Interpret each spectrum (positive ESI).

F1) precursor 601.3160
(177.0311 3.2)|(179.0702 14.9) C10H11O3+|(197.0806 1.7)|(259.0365 17.8)|(315.0999 42.5)|(316.1034 6.2)|(427.1878 2.0) C19H33NaO7P+|(443.1837 5.2) C19H33NaO8P+|(445.2001 2.2)|(471.1797 9.8) C20H33NaO9P+|(472.1845 2.6)|(499.2470 11.3)|(500.2502 2.8)|(501.2615 4.8)|(527.2427 16.0) C24H41NaO9P+ (loss of C4H10O)|(528.2457 5.6)|(545.2525 16.5) C24H43NaO10P+ (loss of C4H8)|(546.2570 4.3)|(601.3164 100.0) precursor
Assignment: Ion C28H51NaO10P+, likely [M+Na]+ of C28H51O10P; structure open. This scan alone may not settle the call. Estimated probability 0.75. It comes off at 493 s.

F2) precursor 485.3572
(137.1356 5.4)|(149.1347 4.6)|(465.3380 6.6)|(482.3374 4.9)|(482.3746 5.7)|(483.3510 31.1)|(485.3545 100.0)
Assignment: Tentative composition C29H50NaO4+. Another ion of the same compound would help confirm this. It comes off at 499 s.

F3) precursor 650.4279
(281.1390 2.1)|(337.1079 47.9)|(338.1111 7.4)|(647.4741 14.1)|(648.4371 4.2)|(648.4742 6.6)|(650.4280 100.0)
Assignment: Candidate ion formulas, none certain: C36H60NO9+ 0.15. It comes off at 501 s.

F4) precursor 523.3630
(209.0799 6.2)|(211.0944 16.5)|(212.1014 2.9)|(243.1167 1.6)|(267.1230 5.8)|(313.2747 9.1) C19H37O3+|(314.2733 2.5)|(519.8501 1.6)|(520.3540 2.3)|(521.2724 1.9)|(521.3470 31.3)|(523.3632 100.0) precursor
Assignment: Tentative composition C28H52NaO7+. Estimated probability 0.81. It comes off at 512 s.

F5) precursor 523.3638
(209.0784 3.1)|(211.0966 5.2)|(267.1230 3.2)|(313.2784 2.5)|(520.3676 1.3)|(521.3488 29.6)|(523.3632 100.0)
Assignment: Tentative composition C28H52NaO7+. It comes off at 515 s.

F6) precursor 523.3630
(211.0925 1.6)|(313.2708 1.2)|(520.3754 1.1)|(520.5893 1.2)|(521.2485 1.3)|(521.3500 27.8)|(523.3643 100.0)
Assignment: Tentative composition C28H52NaO7+. It comes off at 516 s.

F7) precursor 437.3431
(93.0712 2.6) C7H9+|(109.1030 2.4) C8H13+|(119.0861 3.5) C9H11+|(121.1019 2.4) C9H13+|(137.1338 2.1) C10H17+|(149.1334 2.2) C11H17+|(151.1241 4.3)|(177.1678 2.2)|(233.1878 3.9) C16H25O+|(235.1733 3.8)|(287.2393 4.8) C20H31O+|(419.3336 4.7) C30H43O+ (loss of H2O)|(423.3586 2.2)|(437.3432 100.0) precursor
Assignment: Tentative composition C30H45O2+. Estimated probability 0.80. It comes off at 532 s.

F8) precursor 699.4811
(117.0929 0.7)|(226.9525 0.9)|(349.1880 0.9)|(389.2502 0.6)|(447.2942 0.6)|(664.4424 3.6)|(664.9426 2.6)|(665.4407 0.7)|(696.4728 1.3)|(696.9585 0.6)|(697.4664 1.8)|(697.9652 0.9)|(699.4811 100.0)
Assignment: Neutral losses: H2O + NH3 to 664.4424. Low-mass fragments fit 117.0929 C6H13O2+. It comes off at 541 s.

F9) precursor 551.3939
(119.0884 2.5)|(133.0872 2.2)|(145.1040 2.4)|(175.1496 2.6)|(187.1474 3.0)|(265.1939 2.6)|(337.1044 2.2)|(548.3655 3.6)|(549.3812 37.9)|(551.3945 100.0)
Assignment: Tentative composition C30H56NaO7+. This scan alone may not settle the call. It comes off at 548 s.

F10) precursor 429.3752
(81.0728 2.6)|(90.9781 18.3)|(93.0735 2.8)|(95.0877 6.4)|(97.0667 3.5) C6H9O+|(109.1001 5.8) C8H13+|(121.1021 7.5) C9H13+|(123.1180 4.2) C9H15+|(135.0808 3.3) C9H11O+|(135.1170 4.0) C10H15+|(145.1040 2.9)|(147.1160 4.6) C11H15+|(149.0983 2.5)|(149.1356 3.3)|(157.1012 6.4) C12H13+|(158.9649 26.0)|(159.1166 9.5) C12H15+|(161.0960 3.0) C11H13O+|(163.1469 2.9) C12H19+|(173.1330 4.1) C13H17+|(175.1139 8.0) C12H15O+|(177.1307 6.6)|(189.1321 5.7)|(201.1652 2.9) C15H21+|(211.1505 3.2) C16H19+|(226.9526 9.1)|(253.1962 4.0)|(271.2087 3.0) C19H27O+|(369.3180 3.4) C26H41O+ (loss of C3H8O)|(393.3492 11.2) C29H45+ (loss of 2 H2O)|(394.3570 3.9)|(411.3625 25.0) C29H47O+ (loss of H2O)|(412.3700 6.6)|(427.3024 3.8)|(427.3453 2.7)|(429.3751 100.0) precursor
Assignment: Composition C29H49O2+; not identified further. Estimated probability 0.99. It comes off at 566 s.

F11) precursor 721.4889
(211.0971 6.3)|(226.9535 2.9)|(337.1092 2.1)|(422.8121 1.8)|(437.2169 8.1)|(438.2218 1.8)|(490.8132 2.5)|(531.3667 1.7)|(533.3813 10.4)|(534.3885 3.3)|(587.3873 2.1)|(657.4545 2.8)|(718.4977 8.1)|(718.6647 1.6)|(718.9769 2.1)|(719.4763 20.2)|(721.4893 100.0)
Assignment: Tentative composition C39H70NaO10+. It comes off at 568 s.

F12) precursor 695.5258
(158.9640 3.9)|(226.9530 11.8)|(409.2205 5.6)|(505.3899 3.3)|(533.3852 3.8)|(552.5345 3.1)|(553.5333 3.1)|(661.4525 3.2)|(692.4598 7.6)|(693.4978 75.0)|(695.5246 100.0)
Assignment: Reads as inorganic or metal-containing ion. This scan alone may not settle the call. Estimated probability 0.73. It comes off at 576 s.

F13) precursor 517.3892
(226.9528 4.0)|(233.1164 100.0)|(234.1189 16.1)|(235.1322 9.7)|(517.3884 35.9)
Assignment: Ion C30H54NaO5+, likely [M+Na]+ of C30H54O5; structure open. This scan alone may not settle the call. Estimated probability 0.78. It comes off at 584 s.

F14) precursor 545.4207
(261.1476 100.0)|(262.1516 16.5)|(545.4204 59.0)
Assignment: Ion C32H58NaO5+, likely [M+Na]+ of C32H58O5; structure open. Estimated probability 0.88. It comes off at 593 s.
Ranked candidates for C32H58O5 [M+Na]+: CCCCCCCCCCCCCCCCCC(=O)OC1CCC(C)C23OC(C)C(CC(O)C12C)C3O (in silico) 4% | CCCCCCCCCCCCCCCCCC(=O)OC1CCC(O)C2CC(=O)OC(C)CCCCC12 (in silico) 3% | CCCCCCCCCCCCCCCCCOC1OC2OC3(C)CCC4C(C)CCC(C1C)C24OO3 (in silico) 3% | something else 90%

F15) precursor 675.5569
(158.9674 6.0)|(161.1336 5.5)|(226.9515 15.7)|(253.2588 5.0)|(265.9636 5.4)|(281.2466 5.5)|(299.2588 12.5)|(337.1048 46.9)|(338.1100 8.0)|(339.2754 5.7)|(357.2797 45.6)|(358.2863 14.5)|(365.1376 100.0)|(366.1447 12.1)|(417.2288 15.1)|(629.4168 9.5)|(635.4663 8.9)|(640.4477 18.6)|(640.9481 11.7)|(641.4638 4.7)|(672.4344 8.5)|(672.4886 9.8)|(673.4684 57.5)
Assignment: Tentative composition C42H75O6+. It comes off at 596 s.

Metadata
Organism or sample type: Homo sapiens
Acquired on: impact
Method: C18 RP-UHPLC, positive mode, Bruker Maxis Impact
Material: Urine
Title: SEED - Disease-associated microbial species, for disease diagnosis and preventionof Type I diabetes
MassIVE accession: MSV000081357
